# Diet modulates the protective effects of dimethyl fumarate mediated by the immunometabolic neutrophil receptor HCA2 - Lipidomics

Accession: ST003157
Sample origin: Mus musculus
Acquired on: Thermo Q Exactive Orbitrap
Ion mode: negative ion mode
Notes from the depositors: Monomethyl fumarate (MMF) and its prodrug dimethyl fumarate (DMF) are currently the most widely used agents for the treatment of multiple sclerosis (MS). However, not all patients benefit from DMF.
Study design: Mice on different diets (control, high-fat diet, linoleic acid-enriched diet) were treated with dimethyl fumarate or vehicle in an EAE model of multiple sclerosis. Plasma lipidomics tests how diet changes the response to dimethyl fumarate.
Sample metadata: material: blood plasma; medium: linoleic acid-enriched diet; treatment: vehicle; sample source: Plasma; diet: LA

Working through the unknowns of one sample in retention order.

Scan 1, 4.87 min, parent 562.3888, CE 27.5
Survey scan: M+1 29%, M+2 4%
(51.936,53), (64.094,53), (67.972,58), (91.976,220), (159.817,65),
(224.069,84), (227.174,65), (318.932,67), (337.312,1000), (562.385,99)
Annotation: Ion formula probably C29H57NO7P-. Another ion of the same compound would help confirm this. Estimated probability 0.90.
Assigned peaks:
562.385 = C29H57NO7P- (precursor)
337.312 = C22H41O2-
224.069 = C7H15NO5P-

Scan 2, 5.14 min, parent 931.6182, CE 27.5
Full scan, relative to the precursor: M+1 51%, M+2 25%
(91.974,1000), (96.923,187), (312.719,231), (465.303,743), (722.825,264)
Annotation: Ion formula probably C54H91O8S2-. Another ion of the same compound would help confirm this. Estimated probability 0.78.

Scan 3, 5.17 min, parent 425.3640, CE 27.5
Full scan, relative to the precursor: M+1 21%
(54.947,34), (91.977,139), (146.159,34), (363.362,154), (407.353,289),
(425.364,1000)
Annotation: Tentatively the lipid FA 26:1;O2 (C26H50O4, [M-H]-). Estimated probability 0.51.
Assigned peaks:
425.364 = C26H49O4- (precursor)
407.353 = C26H47O3- (loss of H2O)
363.362 = C25H47O- (loss of CH2O3)

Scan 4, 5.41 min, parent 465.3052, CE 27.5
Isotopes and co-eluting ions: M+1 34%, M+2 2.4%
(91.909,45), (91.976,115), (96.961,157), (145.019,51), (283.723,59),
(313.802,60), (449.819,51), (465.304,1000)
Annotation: [M-H]- of C27H46O4S; a weak lead is cholesterol sulfate, CC(C)CCCC(C)C1CCC2C3CC=C4CC(OS(=O)(=O)O)CCC4(C)C3CCC12C or something close to it.

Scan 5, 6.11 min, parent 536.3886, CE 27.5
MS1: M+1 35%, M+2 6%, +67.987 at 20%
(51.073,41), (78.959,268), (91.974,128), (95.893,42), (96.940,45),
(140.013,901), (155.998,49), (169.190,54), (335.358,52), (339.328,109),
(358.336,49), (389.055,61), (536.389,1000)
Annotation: Candidate ion formulas, none certain: C31H55NO4P- (score 0.10, explains 63%). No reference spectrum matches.

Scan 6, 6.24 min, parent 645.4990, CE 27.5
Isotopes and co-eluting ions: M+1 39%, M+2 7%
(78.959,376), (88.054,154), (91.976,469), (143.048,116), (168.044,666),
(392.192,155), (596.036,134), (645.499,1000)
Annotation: Likely formula C35H71N2O6P ([M-H]-, ion C35H70N2O6P-). Class: Sphingolipids. Estimated probability 0.89.
Assigned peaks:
645.499 = C35H70N2O6P- (precursor)
168.044 = C4H11NO4P-
78.959 = O3P-

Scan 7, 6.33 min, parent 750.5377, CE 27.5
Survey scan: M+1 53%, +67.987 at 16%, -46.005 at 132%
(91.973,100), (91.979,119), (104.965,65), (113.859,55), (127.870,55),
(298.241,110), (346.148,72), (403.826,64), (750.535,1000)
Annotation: Ion formula probably C39H76NO12-. Another ion of the same compound would help confirm this.

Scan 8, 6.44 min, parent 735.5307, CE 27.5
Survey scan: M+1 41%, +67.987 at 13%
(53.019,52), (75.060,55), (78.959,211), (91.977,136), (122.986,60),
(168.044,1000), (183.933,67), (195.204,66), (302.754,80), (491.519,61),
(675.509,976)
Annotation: Likely formula C37H75N2O7P ([M+HCOO]-, ion C38H76N2O9P-). Estimated probability 0.70.
Assigned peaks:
675.509 = C36H72N2O7P- (loss of C2H4O2)
491.519 = C34H67O-
168.044 = C4H11NO4P-
122.986 = C2H4O4P-
78.959 = O3P-
